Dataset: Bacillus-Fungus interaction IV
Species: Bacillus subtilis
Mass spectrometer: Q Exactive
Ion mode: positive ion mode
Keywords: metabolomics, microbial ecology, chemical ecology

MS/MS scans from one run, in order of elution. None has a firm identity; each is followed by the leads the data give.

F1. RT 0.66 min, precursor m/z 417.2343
[86.0967,22] <C5H12N+>
[116.0707,3]
[130.0503,2]
[142.1230,6] <C8H16NO+>
[148.0606,5] <C5H10NO4+>
[171.1129,3]
[171.1496,11] <C9H19N2O+>
[175.1190,9] <C6H15N4O2+>
[181.0973,3]
[185.1652,6] <C10H21N2O+>
[187.0712,3]
[187.1440,8] <C9H19N2O2+>
[199.1449,6] <C10H19N2O2+>
[201.0869,3]
[203.1029,100] <C8H15N2O4+>
[215.1398,7] <C10H19N2O3+>
[217.1187,6] <C9H17N2O4+>
[219.0978,8] <C8H15N2O5+>
-> Best ion formula, uncertain: C18H33N4O7+. The call may need more than this one scan. Estimated probability 0.61.

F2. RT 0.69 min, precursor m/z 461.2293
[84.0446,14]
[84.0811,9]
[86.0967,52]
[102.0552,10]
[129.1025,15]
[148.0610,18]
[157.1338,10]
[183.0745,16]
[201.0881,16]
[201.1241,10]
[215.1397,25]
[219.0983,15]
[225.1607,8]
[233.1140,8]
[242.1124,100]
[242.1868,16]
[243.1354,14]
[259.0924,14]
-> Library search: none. Ranked ion formulas (unconfirmed): C24H33N2O7+ (100% of fragment height). By mass alone: 102.0552 C4H8NO2+, 86.0967 C5H12N+, 84.0811 C5H10N+, 84.0446 C4H6NO+. Often a marker: 86.0967 (leucine or isoleucine immonium); isomers are possible.

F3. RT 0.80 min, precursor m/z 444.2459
[86.0968,3]
[87.0556,2]
[129.1022,6] <C6H13N2O+>
[152.0570,3]
[165.0638,3]
[183.0749,14]
[183.1130,3]
[215.1387,2]
[217.1187,14] <C9H17N2O4+>
[225.1217,5]
[225.1611,6] <C12H21N2O2+>
[230.1142,3]
[242.1117,100]
[242.1863,7] <C12H24N3O2+>
[328.1155,2]
-> C19H34N5O7+; most likely C19H33N5O7 as [M+H]+. No structure assigned. A better scan would help confirm this. Estimated probability 0.92.
Chance of each structure for C19H33N5O7 [M+H]+: 0.06 CCC(C)C(NC(=O)C(N)CO)C(=O)N1CCCC1C(=O)NC(CCC(N)=O)C(=O)O (in silico); 0.05 CC(C)CC(NC(=O)C(N)CO)C(=O)N1CCCC1C(=O)NC(CCC(N)=O)C(=O)O (in silico); 0.89 something else

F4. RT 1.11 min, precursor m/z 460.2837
[84.0449,6] <C4H6NO+>
[84.0811,25] <C5H10N+>
[86.0966,57] <C5H12N+>
[101.0712,8]
[129.1025,100]
[133.0610,9]
[136.0760,9] <C8H10NO+>
[185.1651,9]
[201.0882,7]
[213.1594,8]
[215.1034,6]
[230.1141,15]
[231.0975,6]
[234.1087,10]
[242.1864,24]
[347.1919,7]
[371.2306,8] <C18H37NaO4P+ (C3H7NO2 lost)>
[460.2837,30] <C21H44NNaO6P+ precursor>
-> Best ion formula, uncertain: C21H44NNaO6P+. The call may need more than this one scan. Estimated probability 0.53.

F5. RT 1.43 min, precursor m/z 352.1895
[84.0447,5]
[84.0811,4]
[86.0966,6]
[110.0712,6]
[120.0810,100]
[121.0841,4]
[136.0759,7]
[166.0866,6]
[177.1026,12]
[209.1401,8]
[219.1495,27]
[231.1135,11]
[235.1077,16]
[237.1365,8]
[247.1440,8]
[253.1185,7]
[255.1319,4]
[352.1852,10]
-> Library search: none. Ranked ion formulas (unconfirmed): C17H26N3O5+ (97% of fragment height). By mass alone: 120.0810 C8H10N+, 86.0966 C5H12N+. Often a marker: 120.0810 (phenylalanine immonium); isomers are possible.

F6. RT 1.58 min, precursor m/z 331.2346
[84.0447,4]
[84.0810,54] <C5H10N+>
[86.0967,14] <C5H12N+>
[101.1077,3]
[115.0866,3]
[116.0706,4] <C5H10NO2+>
[129.1024,100] <C6H13N2O+>
[143.1178,5] <C7H15N2O+>
[144.0659,4] <C6H10NO3+>
[155.1182,3]
[161.0924,5] <C6H13N2O3+>
[175.1076,5] <C7H15N2O3+>
[183.1131,4] <C9H15N2O2+>
[188.1478,4]
[189.1240,4]
[200.1398,9] <C9H18N3O2+>
[218.1500,6] <C9H20N3O3+>
[331.2361,29] <C15H31N4O4+ precursor>
-> C15H31N4O4+; most likely C15H30N4O4 as [M+H]+. No structure assigned. Estimated probability 0.95.
Chance of each structure for C15H30N4O4 [M+H]+: 0.10 Ile-Lys-Ala, CCC(C)C(N)C(=O)NC(CCCCN)C(=O)NC(C)C(=O)O; 0.03 Leu-Lys-Ala, CC(C)CC(N)C(=O)NC(CCCCN)C(=O)NC(C)C(=O)O; 0.87 something else

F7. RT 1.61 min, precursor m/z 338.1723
[84.0444,9] <C4H6NO+>
[84.0809,12] <C5H10N+>
[86.0966,14] <C5H12N+>
[88.0396,8] <C3H6NO2+>
[120.0809,100] <C8H10N+>
[127.0503,11] <C5H7N2O2+>
[129.1021,8] <C6H13N2O+>
[166.0867,32] <C9H12NO2+>
[176.1074,35] <C11H14NO+>
[183.0742,10]
[191.1026,16] <C7H15N2O4+>
[195.0746,8]
[221.1291,24] <C12H17N2O2+>
[225.0848,11]
[249.1237,16] <C13H17N2O3+ (C3H7NO2 lost)>
[274.1186,9] <C14H16N3O3+ (C2H8O2 lost)>
[308.1588,11] <C15H22N3O4+ (CH2O lost)>
[338.1691,38] <C16H24N3O5+ precursor>
-> C16H24N3O5+; most likely C16H23N3O5 as [M+H]+. No structure assigned. A better scan would help confirm this. Estimated probability 0.70.

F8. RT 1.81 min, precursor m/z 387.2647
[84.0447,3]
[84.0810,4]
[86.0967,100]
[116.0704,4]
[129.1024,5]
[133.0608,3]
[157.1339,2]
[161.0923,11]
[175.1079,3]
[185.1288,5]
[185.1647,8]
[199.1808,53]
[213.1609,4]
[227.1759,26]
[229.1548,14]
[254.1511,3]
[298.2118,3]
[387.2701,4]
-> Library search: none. Ranked ion formulas (unconfirmed): C23H35N2O3+ (94% of fragment height). Top candidate: [M+H]+ of C23H34N2O3. If C23H35N2O3+: peaks explained: 229.1548 C11H21N2O3+, 227.1759 C12H23N2O2+, 199.1808 C11H23N2O+, 185.1647 C10H21N2O+, 185.1288 C9H17N2O2+, 161.0923 C6H13N2O3+, 129.1024 C6H13N2O+, 86.0967 C5H12N+, 84.0810 C5H10N+.

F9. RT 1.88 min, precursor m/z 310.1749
[84.0447,6] <C4H6NO+>
[84.0811,19] <C5H10N+>
[86.0967,14] <C5H12N+>
[88.0391,2] <C3H6NO2+>
[98.0215,2] <C2H5NNaO2+>
[102.0549,2] <C4H8NO2+>
[110.0715,4] <C5H8N3+>
[120.0810,5] <C8H10N+>
[129.1027,11] <C6H13N2O+>
[130.0865,2] <C6H12NO2+>
[136.0758,3] <C8H10NO+>
[154.0843,2] <C6H13NNaO2+>
[156.0771,3] <C6H10N3O2+>
[175.1207,2] <C9H16N2Na+>
[197.0898,29] <C7H14N2NaO3+>
[211.1057,36] <C8H16N2NaO3+ (C5H9NO lost)>
[292.1650,4] <C13H23N3NaO3+ (H2O lost)>
[310.1744,100] <C13H25N3NaO4+ precursor>
-> C13H25N3NaO4+; most likely C13H25N3O4 as [M+Na]+. No structure assigned. Estimated probability 0.88.
Chance of each structure for C13H25N3O4 [M+Na]+: 0.12 Ile-Gly-Val, CCC(C)C(N)C(=O)NCC(=O)NC(C(=O)O)C(C)C; 0.88 something else

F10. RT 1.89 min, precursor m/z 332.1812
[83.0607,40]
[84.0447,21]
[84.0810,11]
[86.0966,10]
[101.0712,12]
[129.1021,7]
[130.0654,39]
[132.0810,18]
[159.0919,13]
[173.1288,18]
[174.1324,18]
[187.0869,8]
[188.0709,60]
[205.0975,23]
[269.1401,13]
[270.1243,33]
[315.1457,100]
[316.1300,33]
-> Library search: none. No formula scored well. By mass alone: 132.0810 C9H10N+, 130.0654 C9H8N+, 101.0712 C4H9N2O+, 86.0966 C5H12N+, 84.0810 C5H10N+, 84.0447 C4H6NO+, 83.0607 C4H7N2+. Often a marker: 130.0654 (indole methylene), 84.0447 (glutamate or glutamine fragment); isomers are possible.

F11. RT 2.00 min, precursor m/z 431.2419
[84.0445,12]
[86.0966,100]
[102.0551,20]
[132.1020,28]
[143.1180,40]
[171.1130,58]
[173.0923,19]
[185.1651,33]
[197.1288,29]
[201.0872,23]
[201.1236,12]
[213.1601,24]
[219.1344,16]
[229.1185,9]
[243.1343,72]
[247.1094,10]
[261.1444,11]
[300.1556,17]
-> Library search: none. No formula scored well. By mass alone: 102.0551 C4H8NO2+, 86.0966 C5H12N+, 84.0445 C4H6NO+. Often a marker: 86.0966 (leucine or isoleucine immonium); isomers are possible.

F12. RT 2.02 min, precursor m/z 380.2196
[84.0809,5] <C5H10N+>
[86.0967,76] <C5H12N+>
[102.0549,2]
[120.0810,82] <C8H10N+>
[129.1024,3]
[136.0759,100] <C8H10NO+>
[166.0865,2]
[233.1652,39] <C14H21N2O+>
[235.1444,56] <C13H19N2O2+>
[249.1239,13] <C13H17N2O3+>
[261.1601,14] <C15H21N2O2+>
[263.1396,15] <C14H19N2O3+>
[267.1345,10] <C13H19N2O4+>
[281.1147,3]
[281.1505,13] <C14H21N2O4+ (C5H9NO lost)>
[362.2084,4] <C19H28N3O4+ (H2O lost)>
-> [M+H]+ of C19H29N3O5; a weak lead is Leu-Phe-Thr, CC(C)CC(N)C(=O)NC(Cc1ccccc1)C(=O)NC(C(=O)O)C(C)O or something close to it. Class: Polypeptides. Estimated probability 0.52.
Chance of each structure for C19H29N3O5 [M+H]+: 0.22 Ile-Phe-Thr, CCC(C)C(N)C(=O)NC(Cc1ccccc1)C(=O)NC(C(=O)O)C(C)O; 0.19 Leu-Phe-Thr, CC(C)CC(N)C(=O)NC(Cc1ccccc1)C(=O)NC(C(=O)O)C(C)O; 0.59 something else

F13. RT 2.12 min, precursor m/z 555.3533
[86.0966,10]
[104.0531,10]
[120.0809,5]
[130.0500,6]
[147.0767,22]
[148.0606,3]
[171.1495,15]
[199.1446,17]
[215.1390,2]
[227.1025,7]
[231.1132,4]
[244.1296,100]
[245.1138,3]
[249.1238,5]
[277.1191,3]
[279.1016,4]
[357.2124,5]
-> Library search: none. No formula scored well. By mass alone: 130.0500 C5H8NO3+, 120.0809 C8H10N+, 86.0966 C5H12N+.

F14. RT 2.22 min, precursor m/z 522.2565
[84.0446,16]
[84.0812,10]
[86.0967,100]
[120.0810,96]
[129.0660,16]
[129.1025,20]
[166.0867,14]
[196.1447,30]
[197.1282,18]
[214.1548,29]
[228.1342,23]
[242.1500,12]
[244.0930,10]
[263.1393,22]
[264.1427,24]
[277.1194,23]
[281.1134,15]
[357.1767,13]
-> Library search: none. No formula scored well. By mass alone: 120.0810 C8H10N+, 86.0967 C5H12N+, 84.0812 C5H10N+, 84.0446 C4H6NO+. Often a marker: 120.0810 (phenylalanine immonium), 86.0967 (leucine or isoleucine immonium), 84.0446 (glutamate or glutamine fragment); isomers are possible.

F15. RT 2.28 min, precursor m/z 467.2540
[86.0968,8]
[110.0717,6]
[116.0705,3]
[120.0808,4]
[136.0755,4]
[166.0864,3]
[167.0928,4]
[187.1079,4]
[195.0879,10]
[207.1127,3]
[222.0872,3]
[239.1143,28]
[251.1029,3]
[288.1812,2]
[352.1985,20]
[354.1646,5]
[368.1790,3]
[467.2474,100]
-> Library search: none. No formula scored well. By mass alone: 120.0808 C8H10N+, 116.0705 C5H10NO2+, 86.0968 C5H12N+. Often a marker: 120.0808 (phenylalanine immonium), 86.0968 (leucine or isoleucine immonium); isomers are possible.

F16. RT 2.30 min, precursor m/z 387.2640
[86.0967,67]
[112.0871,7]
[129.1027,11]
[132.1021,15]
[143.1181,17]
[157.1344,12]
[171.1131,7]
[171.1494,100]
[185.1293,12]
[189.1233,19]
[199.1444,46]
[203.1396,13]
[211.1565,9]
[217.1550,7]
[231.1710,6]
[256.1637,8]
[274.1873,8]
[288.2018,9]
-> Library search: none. Ranked ion formulas (unconfirmed): C23H35N2O3+ (86% of fragment height). Top candidate: [M+H]+ of C23H34N2O3. If C23H35N2O3+: fragment formulas: 231.1710 C11H23N2O3+, 217.1550 C10H21N2O3+, 203.1396 C9H19N2O3+, 199.1444 C10H19N2O2+, 189.1233 C8H17N2O3+, 185.1293 C9H17N2O2+, 171.1494 C9H19N2O+, 171.1131 C8H15N2O2+, 157.1344 C8H17N2O+, 143.1181 C7H15N2O+, 132.1021 C6H14NO2+, 129.1027 C6H13N2O+, 86.0967 C5H12N+.

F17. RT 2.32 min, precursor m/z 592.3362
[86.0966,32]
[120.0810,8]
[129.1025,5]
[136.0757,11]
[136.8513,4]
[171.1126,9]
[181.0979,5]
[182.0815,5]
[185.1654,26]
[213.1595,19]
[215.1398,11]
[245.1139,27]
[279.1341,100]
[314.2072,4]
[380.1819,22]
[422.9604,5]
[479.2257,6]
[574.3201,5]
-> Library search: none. No formula scored well. By mass alone: 120.0810 C8H10N+, 86.0966 C5H12N+. Often a marker: 86.0966 (leucine or isoleucine immonium); isomers are possible.

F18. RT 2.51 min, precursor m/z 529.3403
[84.0810,22] <C5H10N+>
[86.0967,96] <C5H12N+>
[120.0810,12] <C8H10N+>
[129.1024,100] <C6H13N2O+>
[132.1025,9] <C6H14NO2+>
[143.1182,8] <C7H15N2O+>
[185.1653,26] <C10H21N2O+>
[186.1241,76] <C8H16N3O2+>
[189.1239,17] <C8H17N2O3+>
[199.1812,26] <C11H23N2O+>
[213.1603,8] <C11H21N2O2+>
[215.1398,40] <C10H19N2O3+>
[260.1981,9] <C12H26N3O3+>
[285.1919,7] <C13H25N4O3+>
[303.1660,13] <C12H23N4O5+>
[317.2196,27] <C14H29N4O4+>
[398.2789,8]
[416.2887,7] <C19H38N5O5+>
-> Best ion formula, uncertain: C24H45N6O7+. Estimated probability 0.78.

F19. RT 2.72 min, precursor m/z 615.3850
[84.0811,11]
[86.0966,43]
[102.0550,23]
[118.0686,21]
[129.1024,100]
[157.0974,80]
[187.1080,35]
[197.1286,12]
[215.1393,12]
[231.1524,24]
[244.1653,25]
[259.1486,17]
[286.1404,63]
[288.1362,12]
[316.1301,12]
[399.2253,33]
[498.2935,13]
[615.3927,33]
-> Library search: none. No formula scored well. By mass alone: 102.0550 C4H8NO2+, 86.0966 C5H12N+, 84.0811 C5H10N+. Often a marker: 86.0966 (leucine or isoleucine immonium); isomers are possible.

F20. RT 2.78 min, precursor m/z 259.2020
[84.0447,2]
[84.0811,13] <C5H10N+>
[86.0967,100] <C5H12N+>
[120.0809,3]
[129.1022,8] <C6H13N2O+>
[146.1178,36] <C7H16NO2+>
[170.0965,3]
[199.1810,3]
[216.1020,3]
[259.2023,8] <C13H27N2O3+ precursor>
-> [M+H]+ of C13H26N2O3; a weak lead is Leu-leu-ome, COC(=O)C(CC(C)C)NC(=O)C(N)CC(C)C or something close to it. Estimated probability 0.51.
Chance of each structure for C13H26N2O3 [M+H]+: 0.51 Leu-leu-ome, COC(=O)C(CC(C)C)NC(=O)C(N)CC(C)C; 0.49 something else

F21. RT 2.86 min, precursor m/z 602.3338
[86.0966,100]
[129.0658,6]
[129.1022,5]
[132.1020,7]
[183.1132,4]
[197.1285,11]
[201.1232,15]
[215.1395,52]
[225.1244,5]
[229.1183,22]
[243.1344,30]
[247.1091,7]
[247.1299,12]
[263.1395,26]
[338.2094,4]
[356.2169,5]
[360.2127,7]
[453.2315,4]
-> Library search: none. No formula scored well. By mass alone: 129.0658 C5H9N2O2+, 86.0966 C5H12N+. Often a marker: 86.0966 (leucine or isoleucine immonium); isomers are possible.

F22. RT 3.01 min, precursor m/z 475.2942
[86.0966,20] <C5H12N+>
[90.0106,2]
[104.0530,5]
[116.0704,3]
[120.0811,16] <C8H10N+>
[164.0742,3]
[169.1337,6] <C9H17N2O+>
[185.1654,19] <C10H21N2O+>
[213.1602,7] <C11H21N2O2+>
[217.1348,8] <C13H17N2O+>
[219.1500,3]
[229.1555,21] <C11H21N2O3+>
[245.1295,6] <C14H17N2O2+>
[263.1394,100] <C14H19N2O3+>
[277.1606,3]
-> Best ion formula, uncertain: C25H39N4O5+. Estimated probability 0.59.

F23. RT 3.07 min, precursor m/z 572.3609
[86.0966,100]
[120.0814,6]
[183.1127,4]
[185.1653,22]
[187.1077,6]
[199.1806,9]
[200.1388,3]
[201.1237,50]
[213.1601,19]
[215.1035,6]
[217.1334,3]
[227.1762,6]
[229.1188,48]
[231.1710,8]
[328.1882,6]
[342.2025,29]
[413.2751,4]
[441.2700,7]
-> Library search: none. No formula scored well. By mass alone: 120.0814 C8H10N+, 86.0966 C5H12N+. Often a marker: 86.0966 (leucine or isoleucine immonium); isomers are possible.

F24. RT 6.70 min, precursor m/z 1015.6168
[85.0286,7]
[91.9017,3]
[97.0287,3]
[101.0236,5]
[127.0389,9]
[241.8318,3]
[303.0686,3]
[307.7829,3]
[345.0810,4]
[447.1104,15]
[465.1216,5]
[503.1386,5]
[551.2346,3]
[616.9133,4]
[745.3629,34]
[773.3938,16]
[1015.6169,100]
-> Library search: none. No formula scored well. By mass alone: 101.0236 C4H5O3+, 85.0286 C4H5O2+.

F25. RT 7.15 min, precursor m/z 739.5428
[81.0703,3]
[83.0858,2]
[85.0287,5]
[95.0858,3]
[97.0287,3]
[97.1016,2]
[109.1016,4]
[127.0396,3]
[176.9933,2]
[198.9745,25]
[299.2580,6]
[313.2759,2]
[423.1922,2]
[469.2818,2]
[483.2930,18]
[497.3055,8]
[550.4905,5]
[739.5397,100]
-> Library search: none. No formula scored well. By mass alone: 109.1016 C8H13+, 97.1016 C7H13+, 95.0858 C7H11+, 85.0287 C4H5O2+, 83.0858 C6H11+, 81.0703 C6H9+.

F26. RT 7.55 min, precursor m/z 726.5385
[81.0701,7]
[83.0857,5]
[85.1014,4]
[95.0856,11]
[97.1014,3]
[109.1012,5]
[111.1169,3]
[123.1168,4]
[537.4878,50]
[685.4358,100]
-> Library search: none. No formula scored well. By mass alone: 109.1012 C8H13+, 95.0856 C7H11+, 83.0857 C6H11+, 81.0701 C6H9+.
